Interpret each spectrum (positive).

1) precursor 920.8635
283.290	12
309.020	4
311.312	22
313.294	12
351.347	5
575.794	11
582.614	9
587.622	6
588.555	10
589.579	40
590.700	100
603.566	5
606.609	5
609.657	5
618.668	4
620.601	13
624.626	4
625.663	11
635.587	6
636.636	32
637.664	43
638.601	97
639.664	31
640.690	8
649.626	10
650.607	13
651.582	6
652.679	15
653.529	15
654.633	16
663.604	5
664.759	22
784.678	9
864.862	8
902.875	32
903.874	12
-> Ion formula probably C58H114NO6+. tR 4151 s.

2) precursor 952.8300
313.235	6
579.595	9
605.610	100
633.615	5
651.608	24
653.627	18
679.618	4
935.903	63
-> The ion is C61H110NO6+. Likely class: Glycerolipids. A better scan would help confirm this. tR 4156 s.
Fragment ions: 651.608 C45H79O2+ | 633.615 C42H81O3+

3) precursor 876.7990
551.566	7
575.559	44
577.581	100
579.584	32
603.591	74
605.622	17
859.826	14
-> The ion is C55H106NO6+. A better scan would help confirm this. tR 4162 s.

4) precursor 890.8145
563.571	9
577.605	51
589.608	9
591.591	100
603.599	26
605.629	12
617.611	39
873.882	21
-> Ion formula probably C56H108NO6+. tR 4164 s.

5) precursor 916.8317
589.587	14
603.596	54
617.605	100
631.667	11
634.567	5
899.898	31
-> Ion formula probably C58H110NO6+. A better scan would help confirm this. tR 4165 s.

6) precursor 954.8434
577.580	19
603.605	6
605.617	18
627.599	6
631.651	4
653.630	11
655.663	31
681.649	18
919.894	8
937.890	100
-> The ion is C61H112NO6+. A better scan would help confirm this. Some main peaks are unassigned, so the spectrum may be mixed. tR 4166 s.

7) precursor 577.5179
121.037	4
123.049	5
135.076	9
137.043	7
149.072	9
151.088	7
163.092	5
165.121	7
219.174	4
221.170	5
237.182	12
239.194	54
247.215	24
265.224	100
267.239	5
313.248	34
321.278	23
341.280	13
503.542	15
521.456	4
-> The ion is C37H69O4+. A better scan would help confirm this. Some main peaks are unassigned, so the spectrum may be mixed. tR 4170 s.

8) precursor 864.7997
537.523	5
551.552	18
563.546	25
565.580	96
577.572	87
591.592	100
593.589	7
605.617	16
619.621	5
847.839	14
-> Ion formula probably C54H106NO6+. A better scan would help confirm this. tR 4172 s.
Fragment ions: 593.589 C39H77O3+ | 537.523 C35H69O3+

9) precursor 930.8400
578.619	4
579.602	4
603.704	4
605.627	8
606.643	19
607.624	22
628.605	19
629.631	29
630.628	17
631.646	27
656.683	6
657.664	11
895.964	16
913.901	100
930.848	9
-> Ion formula probably C59H110NO6+. What was isolated is the M+2 isotope of that ion. tR 4174 s.

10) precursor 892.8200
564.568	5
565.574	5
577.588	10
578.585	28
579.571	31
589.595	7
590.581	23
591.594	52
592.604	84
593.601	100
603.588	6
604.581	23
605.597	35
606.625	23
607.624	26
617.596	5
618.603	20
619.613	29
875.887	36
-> Ion formula probably C56H108NO6+. What was isolated is the M+2 isotope of that ion. tR 4178 s.

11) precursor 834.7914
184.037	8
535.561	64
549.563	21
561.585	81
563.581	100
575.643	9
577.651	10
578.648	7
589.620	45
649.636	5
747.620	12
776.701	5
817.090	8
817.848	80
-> Ion formula probably C53H104NO5+. A better scan would help confirm this. tR 4179 s.

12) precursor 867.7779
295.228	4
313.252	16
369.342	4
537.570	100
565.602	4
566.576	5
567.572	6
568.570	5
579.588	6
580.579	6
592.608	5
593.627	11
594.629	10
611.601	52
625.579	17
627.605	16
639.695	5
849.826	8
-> Ion formula probably C57H103O5+. A better scan would help confirm this. tR 4184 s.

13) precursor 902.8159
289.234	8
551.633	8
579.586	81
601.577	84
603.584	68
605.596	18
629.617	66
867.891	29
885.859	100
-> The ion is C57H108NO6+. tR 4186 s.

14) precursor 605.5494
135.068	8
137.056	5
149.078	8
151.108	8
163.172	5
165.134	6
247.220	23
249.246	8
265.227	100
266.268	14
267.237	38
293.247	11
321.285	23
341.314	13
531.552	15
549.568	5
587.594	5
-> The ion is C39H73O4+. A better scan would help confirm this. tR 4190 s.

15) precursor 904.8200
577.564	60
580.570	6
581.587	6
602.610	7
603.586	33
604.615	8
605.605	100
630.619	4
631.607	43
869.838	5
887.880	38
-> The ion is C57H108NO6+. What was isolated is the M+2 isotope of that ion. tR 4191 s.

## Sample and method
Organism or sample type: Homo sapiens
Acquired on: LTQ Orbitrap Velos
Preparation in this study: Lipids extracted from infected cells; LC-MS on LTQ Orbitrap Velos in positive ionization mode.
Sample metadata: time: 12 h post-infection; treatment: icSARS-CoV delta ORF6 mutant infection; dose: MOI 5; strain: 2B4; method: lipidomics, positive ionization, LTQ Orbitrap Velos; material: cells
Study: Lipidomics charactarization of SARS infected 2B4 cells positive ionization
